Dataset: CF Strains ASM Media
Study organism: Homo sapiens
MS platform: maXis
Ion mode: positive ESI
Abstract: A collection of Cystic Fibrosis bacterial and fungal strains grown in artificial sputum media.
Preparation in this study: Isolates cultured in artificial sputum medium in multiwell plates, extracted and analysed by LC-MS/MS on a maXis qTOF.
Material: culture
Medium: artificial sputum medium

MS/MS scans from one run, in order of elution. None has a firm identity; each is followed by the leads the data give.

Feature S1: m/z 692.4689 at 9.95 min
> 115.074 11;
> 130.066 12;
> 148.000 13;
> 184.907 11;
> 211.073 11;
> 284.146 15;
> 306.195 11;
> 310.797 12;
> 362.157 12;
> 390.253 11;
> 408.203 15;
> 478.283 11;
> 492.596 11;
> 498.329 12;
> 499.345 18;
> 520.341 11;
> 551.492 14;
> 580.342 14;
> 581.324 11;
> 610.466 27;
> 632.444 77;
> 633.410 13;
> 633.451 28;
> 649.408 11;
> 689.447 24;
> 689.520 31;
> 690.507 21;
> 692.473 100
Precursor loses C2H4O2 to 632.444. By mass alone: 130.066 C9H8N+. Often a marker: 130.066 (indole methylene); isomers are possible.

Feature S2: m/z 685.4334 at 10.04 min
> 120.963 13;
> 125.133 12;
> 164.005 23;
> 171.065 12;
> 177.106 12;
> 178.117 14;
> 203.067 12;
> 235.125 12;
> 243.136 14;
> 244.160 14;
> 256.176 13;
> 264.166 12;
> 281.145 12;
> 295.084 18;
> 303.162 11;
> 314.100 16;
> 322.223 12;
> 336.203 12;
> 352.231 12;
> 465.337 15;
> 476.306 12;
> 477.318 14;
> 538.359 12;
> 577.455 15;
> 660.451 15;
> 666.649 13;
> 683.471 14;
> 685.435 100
Best ion formula, uncertain: C42H63NaO4P+. This ion alone may not settle the call.

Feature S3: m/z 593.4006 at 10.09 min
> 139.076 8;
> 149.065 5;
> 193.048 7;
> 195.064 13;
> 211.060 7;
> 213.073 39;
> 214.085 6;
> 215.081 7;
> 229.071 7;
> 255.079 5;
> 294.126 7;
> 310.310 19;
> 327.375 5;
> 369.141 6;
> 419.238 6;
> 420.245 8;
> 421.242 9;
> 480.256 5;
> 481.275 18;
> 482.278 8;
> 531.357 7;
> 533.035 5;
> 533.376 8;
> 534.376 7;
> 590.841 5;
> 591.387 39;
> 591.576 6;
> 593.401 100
Precursor loses C2H4O2 to 533.376. Best ion formula, uncertain: C32H58NaO8+. A better scan would help confirm this.

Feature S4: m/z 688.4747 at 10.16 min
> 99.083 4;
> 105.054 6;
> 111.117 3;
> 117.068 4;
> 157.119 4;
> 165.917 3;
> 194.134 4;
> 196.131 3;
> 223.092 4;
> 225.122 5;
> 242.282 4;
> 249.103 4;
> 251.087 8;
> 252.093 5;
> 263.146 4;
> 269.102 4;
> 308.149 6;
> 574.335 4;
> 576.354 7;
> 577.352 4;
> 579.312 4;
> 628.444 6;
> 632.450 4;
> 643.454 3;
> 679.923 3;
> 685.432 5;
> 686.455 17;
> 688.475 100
Precursor loses CH3NO to 643.454. By mass alone: 111.117 C8H15+, 105.054 C4H9O3+.

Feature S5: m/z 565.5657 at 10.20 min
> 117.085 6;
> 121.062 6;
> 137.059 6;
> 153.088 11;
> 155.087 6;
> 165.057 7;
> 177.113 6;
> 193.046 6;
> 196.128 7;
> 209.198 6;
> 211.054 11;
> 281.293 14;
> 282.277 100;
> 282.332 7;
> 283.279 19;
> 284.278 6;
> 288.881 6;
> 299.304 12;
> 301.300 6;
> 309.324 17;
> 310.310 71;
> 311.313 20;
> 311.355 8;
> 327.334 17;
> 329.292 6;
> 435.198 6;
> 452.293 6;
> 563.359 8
[M+H]+ of C36H72N2O2; a weak lead is N-[2-(hexadecanoylamino)ethyl]octadecanamide, CCCCCCCCCCCCCCCCCC(=O)NCCNC(=O)CCCCCCCCCCCCCCC or something close to it. A better scan would help confirm this.
Candidates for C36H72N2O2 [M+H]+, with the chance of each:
- 0.69 N-[2-(hexadecanoylamino)ethyl]octadecanamide, CCCCCCCCCCCCCCCCCC(=O)NCCNC(=O)CCCCCCCCCCCCCCC
- 0.31 other

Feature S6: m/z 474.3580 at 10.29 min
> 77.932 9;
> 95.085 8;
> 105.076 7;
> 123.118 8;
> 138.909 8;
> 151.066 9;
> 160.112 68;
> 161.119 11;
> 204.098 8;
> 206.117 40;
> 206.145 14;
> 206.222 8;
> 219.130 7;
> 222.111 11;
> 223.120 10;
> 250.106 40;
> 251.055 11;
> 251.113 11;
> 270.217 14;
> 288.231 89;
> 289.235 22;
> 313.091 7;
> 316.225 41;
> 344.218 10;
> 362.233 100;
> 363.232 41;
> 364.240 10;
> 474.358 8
Assigned ions: 362.233 C21H32NO4+, 288.231 C19H30NO+. Best ion formula, uncertain: C29H48NO4+. Likely class: Piperidines.

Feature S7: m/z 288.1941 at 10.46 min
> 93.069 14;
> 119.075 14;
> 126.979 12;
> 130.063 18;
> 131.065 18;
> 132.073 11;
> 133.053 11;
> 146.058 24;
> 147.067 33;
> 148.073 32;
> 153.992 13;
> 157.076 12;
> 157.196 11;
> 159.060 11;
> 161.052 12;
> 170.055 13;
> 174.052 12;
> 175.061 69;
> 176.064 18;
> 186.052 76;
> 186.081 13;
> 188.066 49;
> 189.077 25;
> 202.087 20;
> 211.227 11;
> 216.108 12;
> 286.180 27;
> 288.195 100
Best ion formula, uncertain: C18H26NO2+. Much of the strong signal is not assigned to this ion.

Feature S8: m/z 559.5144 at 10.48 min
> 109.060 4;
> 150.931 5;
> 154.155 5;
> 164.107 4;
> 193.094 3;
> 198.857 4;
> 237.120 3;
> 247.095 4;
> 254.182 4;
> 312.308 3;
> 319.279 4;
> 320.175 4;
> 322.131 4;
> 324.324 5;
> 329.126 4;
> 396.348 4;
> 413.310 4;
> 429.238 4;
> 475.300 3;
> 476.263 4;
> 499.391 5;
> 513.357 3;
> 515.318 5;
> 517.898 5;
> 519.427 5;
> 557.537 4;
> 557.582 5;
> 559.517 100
Composition C34H68N2NaO2+; not identified further. This ion alone may not settle the call.

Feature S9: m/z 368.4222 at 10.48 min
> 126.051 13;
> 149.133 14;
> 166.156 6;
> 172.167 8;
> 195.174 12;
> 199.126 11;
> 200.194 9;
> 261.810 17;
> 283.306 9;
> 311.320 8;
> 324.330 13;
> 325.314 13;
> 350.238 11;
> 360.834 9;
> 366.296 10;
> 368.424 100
Best ion formula, uncertain: C25H54N+. A better scan would help confirm this.

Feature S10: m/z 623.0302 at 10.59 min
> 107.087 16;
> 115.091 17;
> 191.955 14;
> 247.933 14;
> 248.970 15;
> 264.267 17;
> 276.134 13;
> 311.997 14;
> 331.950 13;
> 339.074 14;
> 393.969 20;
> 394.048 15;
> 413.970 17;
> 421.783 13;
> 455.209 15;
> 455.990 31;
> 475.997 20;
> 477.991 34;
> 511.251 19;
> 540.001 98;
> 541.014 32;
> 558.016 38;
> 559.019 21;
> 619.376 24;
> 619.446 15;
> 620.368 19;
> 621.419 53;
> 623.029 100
By mass alone: 107.087 C8H11+.

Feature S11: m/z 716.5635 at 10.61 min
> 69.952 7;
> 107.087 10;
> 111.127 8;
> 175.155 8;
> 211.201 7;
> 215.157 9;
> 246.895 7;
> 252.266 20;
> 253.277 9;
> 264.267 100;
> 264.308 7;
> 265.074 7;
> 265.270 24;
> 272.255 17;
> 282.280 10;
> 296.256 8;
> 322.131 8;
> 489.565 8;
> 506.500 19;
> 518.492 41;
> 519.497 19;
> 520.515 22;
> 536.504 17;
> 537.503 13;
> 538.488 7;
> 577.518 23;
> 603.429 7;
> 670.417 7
Precursor loses C6H12O6 to 536.504. Fragments: 577.518 C37H69O4+, 536.504 C34H66NO3+, 518.492 C34H64NO2+, 264.267 C18H34N+. C40H78NO9+; most likely C40H77NO9 as [M+H]+. No structure assigned.

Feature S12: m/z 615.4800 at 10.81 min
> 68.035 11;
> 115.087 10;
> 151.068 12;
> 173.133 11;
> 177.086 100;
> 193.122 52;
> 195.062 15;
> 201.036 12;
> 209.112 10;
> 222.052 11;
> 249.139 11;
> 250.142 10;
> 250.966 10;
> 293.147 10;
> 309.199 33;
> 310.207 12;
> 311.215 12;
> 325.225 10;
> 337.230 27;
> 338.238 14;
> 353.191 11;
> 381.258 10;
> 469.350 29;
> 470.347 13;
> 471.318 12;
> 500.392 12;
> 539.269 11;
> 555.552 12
By mass alone: 173.133 C13H17+, 115.087 C5H11N2O+.

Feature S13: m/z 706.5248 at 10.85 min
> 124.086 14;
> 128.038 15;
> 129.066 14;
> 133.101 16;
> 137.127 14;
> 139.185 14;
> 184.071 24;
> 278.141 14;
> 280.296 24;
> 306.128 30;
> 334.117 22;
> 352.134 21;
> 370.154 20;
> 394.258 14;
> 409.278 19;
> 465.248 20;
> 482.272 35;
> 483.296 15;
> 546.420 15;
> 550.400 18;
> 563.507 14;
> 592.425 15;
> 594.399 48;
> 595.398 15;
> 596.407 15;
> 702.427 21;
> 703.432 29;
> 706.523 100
By mass alone: 133.101 C10H13+.

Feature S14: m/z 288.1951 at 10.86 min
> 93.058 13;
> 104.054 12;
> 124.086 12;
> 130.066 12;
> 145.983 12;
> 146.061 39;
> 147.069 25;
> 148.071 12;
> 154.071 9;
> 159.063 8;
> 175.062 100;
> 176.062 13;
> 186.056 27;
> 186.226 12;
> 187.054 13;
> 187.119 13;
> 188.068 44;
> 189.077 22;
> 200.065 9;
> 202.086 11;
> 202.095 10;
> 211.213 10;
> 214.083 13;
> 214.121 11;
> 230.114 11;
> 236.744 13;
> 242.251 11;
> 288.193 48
Composition C18H26NO2+; not identified further.

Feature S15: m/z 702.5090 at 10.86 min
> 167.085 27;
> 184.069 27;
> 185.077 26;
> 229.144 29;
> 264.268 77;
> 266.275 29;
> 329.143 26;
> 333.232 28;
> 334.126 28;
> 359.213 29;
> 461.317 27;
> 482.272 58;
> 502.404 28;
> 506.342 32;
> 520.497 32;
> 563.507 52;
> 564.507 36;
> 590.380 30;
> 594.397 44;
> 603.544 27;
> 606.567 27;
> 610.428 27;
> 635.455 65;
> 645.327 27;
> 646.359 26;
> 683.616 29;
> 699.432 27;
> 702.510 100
Probably PC 30:2, C38H72NO8P, as [M+H]+. A better scan would help confirm this.
